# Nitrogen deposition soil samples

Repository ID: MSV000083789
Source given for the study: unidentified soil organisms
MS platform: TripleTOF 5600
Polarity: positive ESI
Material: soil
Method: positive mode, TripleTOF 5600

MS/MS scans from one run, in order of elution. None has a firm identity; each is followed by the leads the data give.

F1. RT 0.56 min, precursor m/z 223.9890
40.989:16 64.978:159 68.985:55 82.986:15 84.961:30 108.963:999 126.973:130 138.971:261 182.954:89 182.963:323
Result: Likely inorganic or metal-containing ion.

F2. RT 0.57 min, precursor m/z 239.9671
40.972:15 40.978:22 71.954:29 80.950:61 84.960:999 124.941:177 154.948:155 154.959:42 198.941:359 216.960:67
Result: Likely inorganic or metal-containing ion.

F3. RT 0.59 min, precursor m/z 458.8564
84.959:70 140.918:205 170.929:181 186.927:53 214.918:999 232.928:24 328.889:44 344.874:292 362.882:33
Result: Likely inorganic or metal-containing ion.

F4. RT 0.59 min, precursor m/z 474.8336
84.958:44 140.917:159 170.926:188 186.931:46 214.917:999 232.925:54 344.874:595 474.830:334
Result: Likely inorganic or metal-containing ion.

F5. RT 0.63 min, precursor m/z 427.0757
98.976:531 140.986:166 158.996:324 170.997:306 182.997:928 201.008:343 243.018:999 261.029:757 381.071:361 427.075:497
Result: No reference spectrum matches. Ranked ion formulas (unconfirmed): C16H19N4O6S2+, score 0.11. Mass differences fit CH2O2 to 381.071.

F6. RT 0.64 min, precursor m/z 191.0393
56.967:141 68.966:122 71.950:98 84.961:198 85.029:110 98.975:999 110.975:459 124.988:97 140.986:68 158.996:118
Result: Probably not a sample metabolite as such: calcium adduct ion, CaC6H14NOCl+.

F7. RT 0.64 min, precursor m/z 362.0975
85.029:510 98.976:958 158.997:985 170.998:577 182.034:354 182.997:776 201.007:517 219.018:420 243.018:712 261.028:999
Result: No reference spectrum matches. No formula scored well. Mass differences fit C6H12O6 to 182.034. Small ions: 85.029 C4H5O2+.

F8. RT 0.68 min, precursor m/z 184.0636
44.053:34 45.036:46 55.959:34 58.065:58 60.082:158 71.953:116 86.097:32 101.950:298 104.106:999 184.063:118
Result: Tentatively choline sulfate, C[N+](C)(C)CCOS(=O)(=O)[O-] (C5H14NO4S, [M]+). Class: Organic sulfuric acids and derivatives.
Possible structures for C5H13NO4S [M]+ (probability): choline sulfate, C[N+](C)(C)CCOS(=O)(=O)[O-]: 0.69 | other: 0.31
Annotated peaks: 184.063 C5H14NO4S+ precursor | 104.106 C5H14NO+ (SO3 lost) | 60.082 C3H10N+ (C2H4O4S lost) | 58.065 C3H8N+ (C2H6O4S lost)

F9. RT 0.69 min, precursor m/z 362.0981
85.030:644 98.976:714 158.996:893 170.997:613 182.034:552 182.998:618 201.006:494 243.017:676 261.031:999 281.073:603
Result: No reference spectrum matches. No formula scored well. Mass differences fit C6H12O6 to 182.034. Small ions: 85.030 C4H5O2+.

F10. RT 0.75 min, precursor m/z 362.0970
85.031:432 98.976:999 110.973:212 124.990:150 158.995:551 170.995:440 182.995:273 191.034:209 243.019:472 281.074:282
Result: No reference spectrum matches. No formula scored well.

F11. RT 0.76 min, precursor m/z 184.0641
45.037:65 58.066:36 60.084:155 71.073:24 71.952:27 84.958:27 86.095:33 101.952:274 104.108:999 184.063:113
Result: Tentatively choline sulfate, C[N+](C)(C)CCOS(=O)(=O)[O-] (C5H14NO4S, [M]+). Class: Organic sulfuric acids and derivatives.
Possible structures for C5H13NO4S [M]+ (probability): choline sulfate, C[N+](C)(C)CCOS(=O)(=O)[O-]: 0.69 | other: 0.31
Annotated peaks: 184.063 C5H14NO4S+ precursor | 104.108 C5H14NO+ (SO3 lost)

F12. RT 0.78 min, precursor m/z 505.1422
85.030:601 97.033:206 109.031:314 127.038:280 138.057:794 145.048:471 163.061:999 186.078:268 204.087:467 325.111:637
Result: Tentative composition C16H30N2O14P+.
Possible structures for C16H29N2O14P [M+H]+ (probability): CC(=O)NC1C(OP(=O)(O)OC2OC(CO)C(O)C(O)C2NC(C)=O)OC(CO)C(O)C1O: 0.17 | alpha-ManpAc-(1-P-6)-ManpAc, CC(=O)NC1C(O)OC(COP(=O)(O)OC2OC(CO)C(O)C(O)C2NC(C)=O)C(O)C1O: 0.05 | diacetylchitobiose-6'-phosphate, CC(=O)NC1C(O)OC(CO)C(OC2OC(COP(=O)(O)O)C(O)C(O)C2NC(C)=O)C1O: 0.03 | other: 0.75
Annotated peaks: 325.111 C12H21O10+ (C4H9N2O4P lost) | 204.087 C8H14NO5+ | 163.061 C6H11O5+ | 127.038 C6H7O3+

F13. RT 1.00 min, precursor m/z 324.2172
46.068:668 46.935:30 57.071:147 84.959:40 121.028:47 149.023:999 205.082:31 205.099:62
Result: Likely formula C18H26O4 ([M+NH4]+, ion C18H30NO4+). Class: Benzene and substituted derivatives.
Possible structures for C18H26O4 [M+NH4]+ (probability): CCCCOC(=O)c1ccccc1C(=O)OCC(CC)CC: 0.06 | 1-O-butyl 2-O-hexyl benzene-1,2-dicarboxylate, CCCCCCOC(=O)c1ccccc1C(=O)OCCCC: 0.05 | other: 0.89
Annotated peaks: 149.023 C8H5O3+ (C10H25NO lost) | 121.028 C7H5O2+ | 57.071 C4H9+

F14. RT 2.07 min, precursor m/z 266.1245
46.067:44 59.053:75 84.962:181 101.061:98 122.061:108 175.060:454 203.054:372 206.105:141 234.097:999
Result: Likely formula C11H15N5O3 ([M+H]+, ion C11H16N5O3+). A better scan would help confirm this.
Annotated peaks: 234.097 C10H12N5O2+ (CH4O lost) | 206.105 C9H12N5O+ (C2H4O2 lost) | 122.061 C7H8NO+ (C4H8N4O2 lost) | 101.061 C5H9O2+ (C6H7N5O lost)

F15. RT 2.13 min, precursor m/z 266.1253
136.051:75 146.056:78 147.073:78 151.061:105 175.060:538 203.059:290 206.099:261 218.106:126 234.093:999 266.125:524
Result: Likely formula C11H15N5O3 ([M+H]+, ion C11H16N5O3+).

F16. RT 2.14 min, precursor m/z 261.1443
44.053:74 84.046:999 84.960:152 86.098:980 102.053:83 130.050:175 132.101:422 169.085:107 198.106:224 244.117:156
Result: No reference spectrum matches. No formula scored well. Mass differences fit NH3 to 244.117, C5H7NO3 to 132.101. Small ions: 84.046 C4H6NO+. Often a marker: 84.046 (glutamate or glutamine fragment); isomers are possible.

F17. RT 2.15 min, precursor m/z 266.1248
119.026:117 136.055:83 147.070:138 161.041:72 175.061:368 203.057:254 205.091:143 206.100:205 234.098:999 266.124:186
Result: Likely formula C11H15N5O3 ([M+H]+, ion C11H16N5O3+).
Annotated peaks: 266.124 C11H16N5O3+ precursor | 234.098 C10H12N5O2+ (CH4O lost) | 203.057 C9H7N4O2+ (C2H9NO lost) | 175.061 C8H7N4O+ (C3H9NO2 lost)

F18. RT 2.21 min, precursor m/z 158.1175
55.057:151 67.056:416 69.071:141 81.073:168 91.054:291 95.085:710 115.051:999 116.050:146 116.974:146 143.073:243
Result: Ion formula C8H16NO2+; adduct and structure open. Some main peaks are unassigned, so the spectrum may be mixed.

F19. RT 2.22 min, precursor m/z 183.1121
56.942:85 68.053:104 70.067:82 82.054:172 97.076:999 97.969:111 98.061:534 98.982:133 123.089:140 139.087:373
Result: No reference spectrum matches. Ranked ion formulas (unconfirmed): C9H15N2O2+, score 0.25. Small ions: 97.076 C5H9N2+.

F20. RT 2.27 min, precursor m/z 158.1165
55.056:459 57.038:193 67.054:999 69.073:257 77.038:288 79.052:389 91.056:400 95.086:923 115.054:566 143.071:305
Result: Tentative composition C8H16NO2+. A better scan would help confirm this.

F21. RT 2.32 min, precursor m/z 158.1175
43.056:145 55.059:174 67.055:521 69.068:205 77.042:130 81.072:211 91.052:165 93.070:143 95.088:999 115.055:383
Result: Ion formula C8H16NO2+; adduct and structure open. A better scan would help confirm this. Some main peaks are unassigned, so the spectrum may be mixed.

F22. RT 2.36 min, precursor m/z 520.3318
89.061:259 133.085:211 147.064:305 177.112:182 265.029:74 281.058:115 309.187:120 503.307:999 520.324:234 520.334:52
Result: Tentatively undecaethylene glycol, OCCOCCOCCOCCOCCOCCOCCOCCOCCOCCOCCO (C22H46O12, [M+NH4]+). Class: Organooxygen compounds.
Possible structures for C22H46O12 [M+NH4]+ (probability): undecaethylene glycol, OCCOCCOCCOCCOCCOCCOCCOCCOCCOCCOCCO: 0.62 | other: 0.38
Annotated peaks: 520.334 C22H50NO12+ precursor | 503.307 C22H47O12+ (NH3 lost) | 177.112 C8H17O4+ | 147.064 C6H11O4+ | 133.085 C6H13O3+ | 89.061 C4H9O2+

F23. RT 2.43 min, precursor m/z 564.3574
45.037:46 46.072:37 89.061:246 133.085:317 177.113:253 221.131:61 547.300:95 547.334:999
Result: [M+NH4]+ of C24H50O13, probably dodecaethylene glycol, OCCOCCOCCOCCOCCOCCOCCOCCOCCOCCOCCOCCO. Class: Organooxygen compounds.
Possible structures for C24H50O13 [M+NH4]+ (probability): dodecaethylene glycol, OCCOCCOCCOCCOCCOCCOCCOCCOCCOCCOCCOCCO: 0.77 | other: 0.23
Annotated peaks: 547.334 C24H51O13+ (NH3 lost) | 221.131 C17H17+ | 177.113 C8H17O4+ | 133.085 C6H13O3+ | 89.061 C4H9O2+

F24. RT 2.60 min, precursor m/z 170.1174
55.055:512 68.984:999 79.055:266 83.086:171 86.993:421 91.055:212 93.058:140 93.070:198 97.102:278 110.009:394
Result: Likely formula C9H15NO2 ([M+H]+, ion C9H16NO2+). Some main peaks are unassigned, so the spectrum may be mixed.

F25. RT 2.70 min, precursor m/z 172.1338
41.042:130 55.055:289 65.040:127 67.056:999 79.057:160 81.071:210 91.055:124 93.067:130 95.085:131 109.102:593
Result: Ion formula C9H18NO2+; adduct and structure open.
Annotated peaks: 109.102 C8H13+ (CH5NO2 lost) | 95.085 C7H11+ (C2H7NO2 lost) | 91.055 C7H7+ (C2H11NO2 lost) | 81.071 C6H9+ (C3H9NO2 lost) | 65.040 C5H5+ (C4H13NO2 lost) | 55.055 C4H7+ (C5H11NO2 lost)

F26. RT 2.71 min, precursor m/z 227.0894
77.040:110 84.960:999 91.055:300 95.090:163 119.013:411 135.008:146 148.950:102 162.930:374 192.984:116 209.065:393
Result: Tentative composition C9H16NaO5+. This ion alone may not settle the call. Some main peaks are unassigned, so the spectrum may be mixed.

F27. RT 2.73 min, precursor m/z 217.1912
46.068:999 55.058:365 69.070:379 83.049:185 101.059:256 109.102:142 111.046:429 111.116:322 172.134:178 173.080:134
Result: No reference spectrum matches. No formula scored well. Mass differences fit C2H7N to 172.134. Small ions: 111.116 C8H15+, 109.102 C8H13+, 69.070 C5H9+.

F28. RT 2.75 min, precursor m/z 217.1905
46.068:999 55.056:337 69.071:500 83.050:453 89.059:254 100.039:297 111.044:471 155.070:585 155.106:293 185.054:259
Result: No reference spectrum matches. No formula scored well. Small ions: 89.059 C4H9O2+, 69.071 C5H9+, 55.056 C4H7+. Often a marker: 89.059 (polyethylene glycol unit); isomers are possible.

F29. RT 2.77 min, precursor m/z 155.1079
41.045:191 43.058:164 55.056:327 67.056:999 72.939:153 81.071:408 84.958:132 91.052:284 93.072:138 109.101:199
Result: Tentative composition C9H15O2+. A better scan would help confirm this. Some main peaks are unassigned, so the spectrum may be mixed.

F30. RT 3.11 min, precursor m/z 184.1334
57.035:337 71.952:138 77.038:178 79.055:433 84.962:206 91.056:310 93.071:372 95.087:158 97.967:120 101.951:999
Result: Ion formula C10H18NO2+; adduct and structure open. Some main peaks are unassigned, so the spectrum may be mixed.

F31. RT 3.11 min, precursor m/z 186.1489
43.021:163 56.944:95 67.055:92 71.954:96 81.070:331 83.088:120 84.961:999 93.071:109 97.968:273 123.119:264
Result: Ion formula C10H20NO2+; adduct and structure open. Some main peaks are unassigned, so the spectrum may be mixed.

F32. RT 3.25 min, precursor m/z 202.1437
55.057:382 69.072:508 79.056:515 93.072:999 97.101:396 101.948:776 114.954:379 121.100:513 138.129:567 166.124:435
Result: Ion formula C10H20NO3+; adduct and structure open. A better scan would help confirm this. Some main peaks are unassigned, so the spectrum may be mixed.

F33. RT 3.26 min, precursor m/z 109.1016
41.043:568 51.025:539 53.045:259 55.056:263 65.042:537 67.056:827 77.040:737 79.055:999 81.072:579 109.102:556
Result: Tentative composition C8H13+. This spectrum alone may not be enough to confirm it. Some main peaks are unassigned, so the spectrum may be mixed.

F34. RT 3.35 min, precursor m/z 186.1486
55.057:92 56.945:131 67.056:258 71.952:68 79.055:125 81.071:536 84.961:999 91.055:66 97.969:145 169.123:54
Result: Ion formula C10H20NO2+; adduct and structure open. Some main peaks are unassigned, so the spectrum may be mixed.
